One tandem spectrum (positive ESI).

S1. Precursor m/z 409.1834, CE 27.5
409.1830 | 100 = C19H30NaO8+ precursor / 185.0416 | 1 = C6H10NaO5+ / 195.1172 | 1 = C15H15+ / 213.1279 | 1 = C15H17O+ loss of C4H13NaO7 / 247.1297 | 1 = C13H20NaO3+ loss of C6H10O5
ID: Ion C19H30NaO8+, likely [M+Na]+ of C19H30O8; structure open. Estimated probability 0.77.

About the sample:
Source given for the study: Ardisia japonica
MS platform: Q Exactive
Title: Reference metabolome of Ardisia japonica, several tissues, redundant spectra removed
